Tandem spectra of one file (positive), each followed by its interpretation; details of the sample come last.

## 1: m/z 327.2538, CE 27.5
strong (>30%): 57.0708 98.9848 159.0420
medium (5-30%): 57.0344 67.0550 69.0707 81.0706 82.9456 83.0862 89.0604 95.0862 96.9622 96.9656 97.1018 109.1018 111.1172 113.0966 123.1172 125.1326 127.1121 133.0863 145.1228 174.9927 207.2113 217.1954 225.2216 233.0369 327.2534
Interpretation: Best ion formula, uncertain: C19H35O4+. May be an in-source fragment. Estimated probability 0.57. The spectrum may be mixed. Eluted at 33.6 min.
Peak assignments: 327.2534: precursor; 225.2216: C15H29O+; 217.1954: C16H25+; 207.2113: C15H27+; 145.1228: C8H17O2+; 127.1121: C8H15O+; 125.1326: C9H17+; 123.1172: C9H15+; 113.0966: C7H13O+; 111.1172: C8H15+; 109.1018: C8H13+; 97.1018: C7H13+; 95.0862: C7H11+; 83.0862: C6H11+; 81.0706: C6H9+; 69.0707: C5H9+; 67.0550: C5H7+; 57.0708: C4H9+; 57.0344: C3H5O+

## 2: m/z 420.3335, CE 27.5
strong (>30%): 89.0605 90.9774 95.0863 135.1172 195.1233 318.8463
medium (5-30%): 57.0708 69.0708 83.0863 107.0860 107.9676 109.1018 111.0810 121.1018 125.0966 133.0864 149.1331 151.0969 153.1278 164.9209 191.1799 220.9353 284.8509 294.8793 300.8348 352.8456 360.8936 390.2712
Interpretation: Likely formula C22H42O6 ([M+NH4]+, ion C22H46NO6+). This scan alone may not settle the call. Estimated probability 0.85. Eluted at 33.6 min.
Peak assignments: 195.1233: C8H19O5+; 191.1799: C14H23+; 153.1278: C10H17O+; 151.0969: C6H15O4+; 149.1331: C11H17+; 135.1172: C10H15+; 125.0966: C8H13O+; 121.1018: C9H13+; 111.0810: C7H11O+; 109.1018: C8H13+; 107.0860: C8H11+; 95.0863: C7H11+; 83.0863: C6H11+; 69.0708: C5H9+; 57.0708: C4H9+

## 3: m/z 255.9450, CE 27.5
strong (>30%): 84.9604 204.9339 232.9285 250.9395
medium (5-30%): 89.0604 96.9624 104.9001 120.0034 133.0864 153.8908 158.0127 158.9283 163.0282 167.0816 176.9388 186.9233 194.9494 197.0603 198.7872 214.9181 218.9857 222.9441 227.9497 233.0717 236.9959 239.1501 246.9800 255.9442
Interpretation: Reads as inorganic or metal-containing ion. Estimated probability 0.80. Eluted at 33.4 min.

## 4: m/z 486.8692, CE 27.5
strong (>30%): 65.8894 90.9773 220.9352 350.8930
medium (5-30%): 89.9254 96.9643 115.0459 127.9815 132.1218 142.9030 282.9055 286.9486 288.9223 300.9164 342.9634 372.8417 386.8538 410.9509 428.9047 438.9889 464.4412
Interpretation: Reads as inorganic or metal-containing ion. Estimated probability 0.80. Eluted at 33.6 min.

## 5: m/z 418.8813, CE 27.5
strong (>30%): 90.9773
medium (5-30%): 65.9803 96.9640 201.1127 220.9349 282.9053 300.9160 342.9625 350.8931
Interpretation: Reads as inorganic or metal-containing ion. Estimated probability 0.80. Eluted at 33.5 min.

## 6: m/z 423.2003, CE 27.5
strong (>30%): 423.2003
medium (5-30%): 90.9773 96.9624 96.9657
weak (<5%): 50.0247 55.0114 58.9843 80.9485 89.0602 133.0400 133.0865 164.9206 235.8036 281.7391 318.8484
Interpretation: Composition C20H32NaO8+; not identified further. Another ion of the same compound would help confirm this. Eluted at 33.4 min.

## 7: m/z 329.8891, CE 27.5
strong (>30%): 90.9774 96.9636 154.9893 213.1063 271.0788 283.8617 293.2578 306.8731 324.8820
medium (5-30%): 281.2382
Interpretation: Reads as inorganic or metal-containing ion. This scan alone may not settle the call. Estimated probability 0.78. Eluted at 33.3 min.

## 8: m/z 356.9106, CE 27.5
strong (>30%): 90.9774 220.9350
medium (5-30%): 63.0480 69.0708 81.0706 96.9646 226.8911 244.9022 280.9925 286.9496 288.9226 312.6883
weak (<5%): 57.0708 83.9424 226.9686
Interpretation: Reads as inorganic or metal-containing ion. This scan alone may not settle the call. Estimated probability 0.78. The spectrum may be mixed. Eluted at 33.3 min.

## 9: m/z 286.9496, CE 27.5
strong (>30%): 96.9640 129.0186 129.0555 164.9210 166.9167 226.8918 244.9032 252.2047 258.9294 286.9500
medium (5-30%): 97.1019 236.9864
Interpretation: Reads as inorganic or metal-containing ion. Estimated probability 0.80. The spectrum may be mixed. Eluted at 33.4 min.

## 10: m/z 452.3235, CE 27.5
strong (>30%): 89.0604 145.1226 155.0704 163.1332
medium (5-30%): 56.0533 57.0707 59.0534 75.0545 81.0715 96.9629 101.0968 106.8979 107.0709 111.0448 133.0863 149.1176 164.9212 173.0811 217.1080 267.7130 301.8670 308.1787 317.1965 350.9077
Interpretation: [M+NH4]+ of C22H42O8, probably Bis[2-(2-butoxyethoxy)ethyl] hexandioate, CCCCOCCOCCOC(=O)CCCCC(=O)OCCOCCOCCCC. Estimated probability 0.75. Eluted at 33.5 min.
Peak assignments: 217.1080: C10H17O5+; 173.0811: C8H13O4+; 163.1332: C8H19O3+ (*OCCOCCOCCCC); 155.0704: C8H11O3+; 149.1176: C7H17O3+; 145.1226: C8H17O2+ (*CCOCCOCCCC); 133.0863: C6H13O3+; 111.0448: C6H7O2+; 107.0709: C4H11O3+; 101.0968: C6H13O+ (*CCOCCCC); 89.0604: C4H9O2+; 57.0707: C4H9+ (*CCCC)
Ranked candidates for C22H42O8 [M+NH4]+: Bis[2-(2-butoxyethoxy)ethyl] hexandioate, CCCCOCCOCCOC(=O)CCCCC(=O)OCCOCCOCCCC (0.75); something else (0.25)

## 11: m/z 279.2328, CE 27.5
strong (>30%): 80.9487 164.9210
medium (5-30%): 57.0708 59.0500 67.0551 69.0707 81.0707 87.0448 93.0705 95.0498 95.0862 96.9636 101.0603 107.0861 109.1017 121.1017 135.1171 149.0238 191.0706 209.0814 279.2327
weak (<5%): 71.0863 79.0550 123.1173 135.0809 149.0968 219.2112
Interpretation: Best ion formula, uncertain: C18H31O2+. Some main peaks are unassigned, so the spectrum may be mixed. The spectrum may be mixed. Eluted at 33.4 min.

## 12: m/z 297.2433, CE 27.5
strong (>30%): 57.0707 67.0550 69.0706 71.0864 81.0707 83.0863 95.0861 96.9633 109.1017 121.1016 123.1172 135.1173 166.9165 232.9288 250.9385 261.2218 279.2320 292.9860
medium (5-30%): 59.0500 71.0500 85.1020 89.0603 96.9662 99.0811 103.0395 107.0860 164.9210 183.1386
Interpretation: Probably FA 18:2;O, C18H32O3, as [M+H]+. Estimated probability 0.82. Eluted at 33.5 min.
Peak assignments: 279.2320: C18H31O2+; 261.2218: C18H29O+; 183.1386: C11H19O2+; 135.1173: C10H15+; 123.1172: C9H15+; 121.1016: C9H13+; 109.1017: C8H13+; 107.0860: C8H11+; 103.0395: C4H7O3+; 99.0811: C6H11O+; 95.0861: C7H11+; 85.1020: C6H13+; 83.0863: C6H11+; 81.0707: C6H9+; 71.0864: C5H11+; 71.0500: C4H7O+; 69.0706: C5H9+; 67.0550: C5H7+; 59.0500: C3H7O+; 57.0707: C4H9+

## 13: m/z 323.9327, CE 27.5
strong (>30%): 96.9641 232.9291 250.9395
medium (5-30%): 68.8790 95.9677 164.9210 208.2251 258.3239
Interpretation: Reads as inorganic or metal-containing ion. Estimated probability 0.65. Eluted at 33.6 min.

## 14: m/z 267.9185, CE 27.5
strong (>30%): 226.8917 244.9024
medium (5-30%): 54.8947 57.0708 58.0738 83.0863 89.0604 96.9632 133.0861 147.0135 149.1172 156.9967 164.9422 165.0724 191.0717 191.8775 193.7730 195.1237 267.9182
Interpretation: Formula: undetermined. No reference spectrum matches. The spectrum may be mixed. Eluted at 33.5 min.

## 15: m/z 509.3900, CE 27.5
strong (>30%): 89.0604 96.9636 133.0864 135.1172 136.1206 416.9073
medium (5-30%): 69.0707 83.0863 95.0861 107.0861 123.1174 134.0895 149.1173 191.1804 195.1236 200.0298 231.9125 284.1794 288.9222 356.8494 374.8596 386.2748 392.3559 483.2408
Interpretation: Likely formula C26H50O8 ([M+NH4]+, ion C26H54NO8+). The selected precursor is its M+1 isotope peak. Estimated probability 0.71. Eluted at 33.5 min.

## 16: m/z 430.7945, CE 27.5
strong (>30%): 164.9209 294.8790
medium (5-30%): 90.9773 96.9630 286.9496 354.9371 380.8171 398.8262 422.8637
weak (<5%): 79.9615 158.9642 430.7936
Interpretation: Reads as inorganic or metal-containing ion. Estimated probability 0.80. The spectrum may be mixed. Eluted at 33.3 min.

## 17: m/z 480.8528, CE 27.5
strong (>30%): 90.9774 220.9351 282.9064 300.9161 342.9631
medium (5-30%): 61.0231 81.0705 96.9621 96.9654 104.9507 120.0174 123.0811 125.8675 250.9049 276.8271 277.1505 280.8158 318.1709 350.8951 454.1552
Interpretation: Reads as inorganic or metal-containing ion. Estimated probability 0.80. Eluted at 33.6 min.

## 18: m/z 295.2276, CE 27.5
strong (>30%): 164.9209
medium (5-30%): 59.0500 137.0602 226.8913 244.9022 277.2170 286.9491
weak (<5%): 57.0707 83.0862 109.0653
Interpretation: Likely formula C18H30O3 ([M+H]+, ion C18H31O3+). Some main peaks are unassigned, so the spectrum may be mixed. The spectrum may be mixed. Eluted at 33.6 min.

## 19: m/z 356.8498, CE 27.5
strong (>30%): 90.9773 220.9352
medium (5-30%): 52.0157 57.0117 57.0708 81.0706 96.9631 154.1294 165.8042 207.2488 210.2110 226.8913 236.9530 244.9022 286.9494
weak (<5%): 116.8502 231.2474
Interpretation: Reads as inorganic or metal-containing ion. Estimated probability 0.80. The spectrum may be mixed. Eluted at 33.6 min.

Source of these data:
Species: Homo sapiens
Acquired on: Thermo Q Exactive Orbitrap
Extract: acetonitrile phase (polar lipids)
Clinical group: healthy
Material: adipose tissue
Sample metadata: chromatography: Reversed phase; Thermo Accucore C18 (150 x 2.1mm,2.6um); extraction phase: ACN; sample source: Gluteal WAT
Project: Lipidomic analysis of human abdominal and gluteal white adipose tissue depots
